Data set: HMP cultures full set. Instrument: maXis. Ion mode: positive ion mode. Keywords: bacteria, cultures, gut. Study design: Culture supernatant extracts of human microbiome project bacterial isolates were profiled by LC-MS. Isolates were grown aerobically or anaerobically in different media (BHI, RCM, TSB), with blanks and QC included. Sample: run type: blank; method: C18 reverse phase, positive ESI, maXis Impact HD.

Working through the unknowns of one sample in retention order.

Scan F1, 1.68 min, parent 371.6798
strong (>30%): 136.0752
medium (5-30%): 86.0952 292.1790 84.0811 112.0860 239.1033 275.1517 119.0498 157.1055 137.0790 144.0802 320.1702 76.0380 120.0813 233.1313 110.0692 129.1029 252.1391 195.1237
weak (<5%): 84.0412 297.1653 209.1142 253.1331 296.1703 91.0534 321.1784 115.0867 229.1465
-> Fragments with one fitting formula: 144.0802 C10H10N+, 129.1029 C6H13N2O+, 86.0952 C5H12N+, 84.0811 C5H10N+, 76.0380 C2H6NO2+. Commonly read as 86.0952 (leucine or isoleucine immonium), though other structures fit.

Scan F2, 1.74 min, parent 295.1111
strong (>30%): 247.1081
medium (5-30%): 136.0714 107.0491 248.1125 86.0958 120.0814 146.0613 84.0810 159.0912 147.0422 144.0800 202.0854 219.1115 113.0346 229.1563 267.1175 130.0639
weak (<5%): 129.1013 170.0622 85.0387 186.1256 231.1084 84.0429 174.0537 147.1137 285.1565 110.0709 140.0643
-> Ion formula probably C14H19N2O3S+. A better scan would help confirm this.
Assigned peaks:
- 267.1175 C13H19N2O2S+ (CO lost)
- 247.1081 C13H15N2O3+ (CH4S lost)
- 219.1115 C12H15N2O2+ (C2H4OS lost)
- 202.0854 C12H12NO2+ (C2H7NOS lost)
- 174.0537 C10H8NO2+
- 170.0622 C8H12NOS+
- 159.0912 C10H11N2+
- 144.0800 C10H10N+
- 130.0639 C9H8N+
- 129.1013 C6H13N2O+
- 113.0346 C4H5N2O2+
- 107.0491 C7H7O+
- 86.0958 C5H12N+
- 85.0387 C3H5N2O+
- 84.0810 C5H10N+
Candidates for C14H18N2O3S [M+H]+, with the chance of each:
- CSCCC1NC(=O)C(Cc2ccc(O)cc2)NC1=O, p=0.30
- something else, p=0.70

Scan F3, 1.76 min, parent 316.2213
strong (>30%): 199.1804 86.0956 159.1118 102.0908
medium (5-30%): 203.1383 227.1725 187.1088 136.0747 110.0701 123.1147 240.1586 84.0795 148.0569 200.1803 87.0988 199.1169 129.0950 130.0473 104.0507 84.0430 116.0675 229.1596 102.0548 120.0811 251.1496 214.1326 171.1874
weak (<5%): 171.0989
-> Likely formula C15H29N3O4 ([M+H]+, ion C15H30N3O4+). A better scan would help confirm this.
Assigned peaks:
- 240.1586 C13H22NO3+ (C2H8N2O lost)
- 214.1326 C13H16N3+
- 203.1383 C9H19N2O3+
- 199.1804 C11H23N2O+
- 159.1118 C7H15N2O2+
- 136.0747 C8H10NO+
- 110.0701 C5H8N3+
- 102.0908 C5H12NO+
- 102.0548 C4H8NO2+
- 86.0956 C5H12N+
- 84.0795 C5H10N+
- 84.0430 C4H6NO+

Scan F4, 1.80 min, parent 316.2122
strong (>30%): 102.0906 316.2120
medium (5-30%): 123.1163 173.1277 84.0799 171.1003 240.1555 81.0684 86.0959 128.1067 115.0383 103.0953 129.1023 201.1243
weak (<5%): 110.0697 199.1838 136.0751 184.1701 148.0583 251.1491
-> Likely formula C16H29NO5 ([M+H]+, ion C16H30NO5+). A better scan would help confirm this.
Assigned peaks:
- 316.2120 C16H30NO5+ precursor
- 171.1003 C9H15O3+
- 128.1067 C7H14NO+
- 123.1163 C9H15+
- 115.0383 C5H7O3+
- 102.0906 C5H12NO+
- 86.0959 C5H12N+
- 84.0799 C5H10N+
- 81.0684 C6H9+
Candidates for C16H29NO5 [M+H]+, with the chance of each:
- COC(=O)CCC(=O)OCCN1C(C)(C)CC(O)CC1(C)C, p=0.09
- CC1(C)CC(OC(=O)CCCC(=O)O)CC(C)(C)N1CCO (in silico), p=0.03
- something else, p=0.88

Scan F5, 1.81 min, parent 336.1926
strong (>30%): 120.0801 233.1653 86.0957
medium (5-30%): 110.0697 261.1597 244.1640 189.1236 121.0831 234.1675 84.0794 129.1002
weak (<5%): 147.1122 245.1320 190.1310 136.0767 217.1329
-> [M+H]+ of C17H25N3O4; a weak lead is Leu-Phe-Gly, CC(C)CC(N)C(=O)NC(Cc1ccccc1)C(=O)NCC(=O)O or something close to it. Likely class: Polypeptides.
Assigned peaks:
- 261.1597 C15H21N2O2+ (C2H5NO2 lost)
- 244.1640 C11H22N3O3+ (C6H4O lost)
- 233.1653 C14H21N2O+
- 189.1236 C8H17N2O3+
- 110.0697 C5H8N3+
- 86.0957 C5H12N+
- 84.0794 C5H10N+
Candidates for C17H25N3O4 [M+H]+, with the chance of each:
- Leu-Phe-Gly, CC(C)CC(N)C(=O)NC(Cc1ccccc1)C(=O)NCC(=O)O, p=0.38
- Ile-Phe-Gly, CCC(C)C(N)C(=O)NC(Cc1ccccc1)C(=O)NCC(=O)O, p=0.07
- something else, p=0.55

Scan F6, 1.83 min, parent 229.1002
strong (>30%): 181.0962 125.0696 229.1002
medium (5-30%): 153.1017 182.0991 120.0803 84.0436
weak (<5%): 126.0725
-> [M+H]+ of C10H16N2O2S; a weak lead is cyclo(methionylpropyl), CSCCC1NC(=O)C2CCCN2C1=O or something close to it.
Assigned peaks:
- 229.1002 C10H17N2O2S+ precursor
- 181.0962 C9H13N2O2+ (CH4S lost)
- 153.1017 C8H13N2O+ (C2H4OS lost)
- 125.0696 C6H9N2O+
- 84.0436 C4H6NO+
Candidates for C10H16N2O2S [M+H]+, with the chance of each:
- cyclo(methionylpropyl), CSCCC1NC(=O)C2CCCN2C1=O, p=0.59
- something else, p=0.41

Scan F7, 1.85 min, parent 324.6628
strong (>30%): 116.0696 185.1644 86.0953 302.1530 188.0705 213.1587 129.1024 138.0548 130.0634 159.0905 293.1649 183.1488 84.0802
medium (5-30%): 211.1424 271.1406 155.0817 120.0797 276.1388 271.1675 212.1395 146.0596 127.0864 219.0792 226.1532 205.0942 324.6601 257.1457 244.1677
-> Fragments with one fitting formula: 116.0696 C5H10NO2+, 86.0953 C5H12N+, 84.0802 C5H10N+. Commonly read as 86.0953 (leucine or isoleucine immonium), 84.0802 (lysine or pipecolate immonium), though other structures fit.

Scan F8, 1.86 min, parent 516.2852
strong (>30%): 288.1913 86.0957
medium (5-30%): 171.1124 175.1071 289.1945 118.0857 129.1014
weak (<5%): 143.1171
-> Tentative formulas, best first: C31H38N3O4+ 0.27. Fragments with one fitting formula: 118.0857 C5H12NO2+, 86.0957 C5H12N+. Commonly read as 86.0957 (leucine or isoleucine immonium), though other structures fit.

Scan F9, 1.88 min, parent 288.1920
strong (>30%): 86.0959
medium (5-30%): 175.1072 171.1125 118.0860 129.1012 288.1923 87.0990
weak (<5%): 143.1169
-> [M+H]+ of C13H25N3O4; a weak lead is Ile-Gly-Val, CCC(C)C(N)C(=O)NCC(=O)NC(C(=O)O)C(C)C or something close to it. Likely class: Polypeptides.
Assigned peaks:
- 288.1923 C13H26N3O4+ precursor
- 175.1072 C7H15N2O3+
- 171.1125 C8H15N2O2+
- 143.1169 C7H15N2O+
- 129.1012 C6H13N2O+
- 118.0860 C5H12NO2+
- 86.0959 C5H12N+
Candidates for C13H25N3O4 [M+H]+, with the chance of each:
- Ile-Gly-Val, CCC(C)C(N)C(=O)NCC(=O)NC(C(=O)O)C(C)C, p=0.56
- Leu-Gly-Val, CC(C)CC(N)C(=O)NCC(=O)NC(C(=O)O)C(C)C, p=0.06
- something else, p=0.38

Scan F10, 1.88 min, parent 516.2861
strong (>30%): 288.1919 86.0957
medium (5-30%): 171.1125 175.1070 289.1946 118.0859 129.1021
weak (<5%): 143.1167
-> Tentative formulas, best first: C31H38N3O4+ 0.11. Fragments with one fitting formula: 118.0859 C5H12NO2+, 86.0957 C5H12N+. Commonly read as 86.0957 (leucine or isoleucine immonium), though other structures fit.

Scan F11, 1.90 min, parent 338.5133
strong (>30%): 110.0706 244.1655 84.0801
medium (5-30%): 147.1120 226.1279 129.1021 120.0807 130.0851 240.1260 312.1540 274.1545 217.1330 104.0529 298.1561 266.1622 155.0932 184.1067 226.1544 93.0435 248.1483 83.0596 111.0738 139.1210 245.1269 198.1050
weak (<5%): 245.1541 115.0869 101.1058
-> Fragments with one fitting formula: 84.0801 C5H10N+. Commonly read as 84.0801 (lysine or pipecolate immonium), though other structures fit.

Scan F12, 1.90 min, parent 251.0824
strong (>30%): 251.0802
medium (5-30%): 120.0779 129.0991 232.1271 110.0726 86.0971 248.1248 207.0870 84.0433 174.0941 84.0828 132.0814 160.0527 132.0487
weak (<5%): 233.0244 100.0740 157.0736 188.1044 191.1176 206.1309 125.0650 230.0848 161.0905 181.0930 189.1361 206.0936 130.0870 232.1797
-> The ion is C10H16N2NaO2S+. This ion alone may not settle the call.

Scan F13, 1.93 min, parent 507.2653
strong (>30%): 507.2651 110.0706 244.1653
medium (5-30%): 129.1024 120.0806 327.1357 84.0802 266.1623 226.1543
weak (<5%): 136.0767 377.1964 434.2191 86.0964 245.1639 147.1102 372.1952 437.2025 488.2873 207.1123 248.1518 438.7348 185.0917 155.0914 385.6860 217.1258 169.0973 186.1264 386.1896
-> Fragments with one fitting formula: 129.1024 C6H13N2O+, 86.0964 C5H12N+, 84.0802 C5H10N+. Commonly read as 84.0802 (lysine or pipecolate immonium), though other structures fit.

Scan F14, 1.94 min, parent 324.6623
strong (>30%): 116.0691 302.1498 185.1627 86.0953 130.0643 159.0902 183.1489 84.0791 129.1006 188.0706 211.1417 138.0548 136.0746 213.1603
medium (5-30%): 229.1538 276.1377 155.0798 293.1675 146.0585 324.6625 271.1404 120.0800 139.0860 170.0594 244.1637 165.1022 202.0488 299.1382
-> Fragments with one fitting formula: 116.0691 C5H10NO2+, 86.0953 C5H12N+. Commonly read as 86.0953 (leucine or isoleucine immonium), though other structures fit.

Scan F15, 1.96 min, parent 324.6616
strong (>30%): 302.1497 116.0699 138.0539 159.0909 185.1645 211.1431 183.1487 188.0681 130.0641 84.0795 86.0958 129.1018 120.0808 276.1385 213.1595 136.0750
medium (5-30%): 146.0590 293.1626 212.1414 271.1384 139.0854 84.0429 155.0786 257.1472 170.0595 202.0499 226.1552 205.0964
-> Fragments with one fitting formula: 116.0699 C5H10NO2+, 86.0958 C5H12N+, 84.0795 C5H10N+. Commonly read as 86.0958 (leucine or isoleucine immonium), 84.0795 (lysine or pipecolate immonium), though other structures fit.

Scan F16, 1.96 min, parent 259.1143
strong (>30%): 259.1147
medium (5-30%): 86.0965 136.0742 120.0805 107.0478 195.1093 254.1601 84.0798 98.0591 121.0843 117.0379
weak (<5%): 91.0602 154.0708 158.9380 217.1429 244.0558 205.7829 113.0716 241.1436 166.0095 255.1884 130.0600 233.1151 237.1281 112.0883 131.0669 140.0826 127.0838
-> Fragments with one fitting formula: 84.0798 C5H10N+. Commonly read as 84.0798 (lysine or pipecolate immonium), though other structures fit.

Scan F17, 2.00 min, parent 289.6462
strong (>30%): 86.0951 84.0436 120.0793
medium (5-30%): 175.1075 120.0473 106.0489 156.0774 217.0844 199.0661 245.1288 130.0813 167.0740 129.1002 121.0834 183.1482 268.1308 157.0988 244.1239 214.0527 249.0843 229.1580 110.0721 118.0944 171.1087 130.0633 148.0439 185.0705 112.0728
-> Fragments with one fitting formula: 86.0951 C5H12N+, 84.0436 C4H6NO+. Commonly read as 86.0951 (leucine or isoleucine immonium), 84.0436 (glutamate or glutamine fragment), though other structures fit.

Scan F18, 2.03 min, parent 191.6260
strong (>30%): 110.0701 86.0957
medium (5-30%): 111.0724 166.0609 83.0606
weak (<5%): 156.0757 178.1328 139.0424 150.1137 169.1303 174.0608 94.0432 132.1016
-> No confident match or formula.

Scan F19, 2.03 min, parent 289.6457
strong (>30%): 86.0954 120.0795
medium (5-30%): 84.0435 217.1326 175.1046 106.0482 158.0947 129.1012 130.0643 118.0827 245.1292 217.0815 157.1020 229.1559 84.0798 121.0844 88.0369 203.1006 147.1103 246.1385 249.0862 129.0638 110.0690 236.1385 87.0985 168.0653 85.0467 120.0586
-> Fragments with one fitting formula: 86.0954 C5H12N+, 84.0798 C5H10N+. Commonly read as 86.0954 (leucine or isoleucine immonium), though other structures fit.
